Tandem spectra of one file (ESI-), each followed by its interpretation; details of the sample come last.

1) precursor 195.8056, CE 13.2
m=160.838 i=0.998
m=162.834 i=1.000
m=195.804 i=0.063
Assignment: Reads as inorganic or metal-containing ion. tR 8.7 min.

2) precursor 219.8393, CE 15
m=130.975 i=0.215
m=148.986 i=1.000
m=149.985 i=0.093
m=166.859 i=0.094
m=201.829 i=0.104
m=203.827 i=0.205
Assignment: Reads as inorganic or metal-containing ion. tR 8.9 min.

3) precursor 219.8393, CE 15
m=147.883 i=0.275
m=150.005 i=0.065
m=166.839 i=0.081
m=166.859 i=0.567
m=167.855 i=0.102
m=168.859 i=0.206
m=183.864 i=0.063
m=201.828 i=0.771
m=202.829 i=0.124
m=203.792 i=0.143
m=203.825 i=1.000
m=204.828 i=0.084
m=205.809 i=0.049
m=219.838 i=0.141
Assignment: Reads as inorganic or metal-containing ion. tR 7.4 min.

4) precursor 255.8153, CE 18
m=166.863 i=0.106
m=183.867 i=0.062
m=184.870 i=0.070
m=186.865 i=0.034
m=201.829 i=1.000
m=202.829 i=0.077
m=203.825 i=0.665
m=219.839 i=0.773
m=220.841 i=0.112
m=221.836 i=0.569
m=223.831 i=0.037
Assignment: Reads as inorganic or metal-containing ion. tR 8.5 min.

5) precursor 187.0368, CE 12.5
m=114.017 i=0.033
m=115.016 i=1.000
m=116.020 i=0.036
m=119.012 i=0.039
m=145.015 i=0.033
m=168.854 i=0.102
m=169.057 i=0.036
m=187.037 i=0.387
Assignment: Formula candidates: C4H12O6P- 0.40. tR 8.7 min.

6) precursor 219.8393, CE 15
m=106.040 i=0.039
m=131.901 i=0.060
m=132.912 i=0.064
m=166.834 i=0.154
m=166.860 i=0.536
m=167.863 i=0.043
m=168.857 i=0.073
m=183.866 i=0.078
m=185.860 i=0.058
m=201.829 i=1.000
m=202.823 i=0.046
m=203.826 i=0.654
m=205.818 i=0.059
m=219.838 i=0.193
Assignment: Reads as inorganic or metal-containing ion. tR 8.1 min.

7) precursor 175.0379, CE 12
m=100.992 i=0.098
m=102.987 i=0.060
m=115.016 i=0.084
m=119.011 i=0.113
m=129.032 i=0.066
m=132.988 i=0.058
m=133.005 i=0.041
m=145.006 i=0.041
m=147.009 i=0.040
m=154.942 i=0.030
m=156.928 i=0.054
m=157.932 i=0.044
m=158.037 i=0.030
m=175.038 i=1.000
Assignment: Best ion formula, uncertain: C10H7O3-. A better scan would help confirm this. tR 8.2 min.

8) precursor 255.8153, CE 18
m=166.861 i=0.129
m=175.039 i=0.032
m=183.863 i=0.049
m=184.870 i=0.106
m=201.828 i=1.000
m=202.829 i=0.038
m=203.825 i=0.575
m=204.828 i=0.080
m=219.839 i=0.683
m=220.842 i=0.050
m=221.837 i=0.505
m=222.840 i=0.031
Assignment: Reads as inorganic or metal-containing ion. tR 7.6 min.

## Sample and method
Organism: Homo sapiens
Instrument: Agilent 6550 QTOF
Sample metadata: material: follicular fluid; method: HILIC negative mode; fertility status: Control; sample source: Follicular fluid
Title: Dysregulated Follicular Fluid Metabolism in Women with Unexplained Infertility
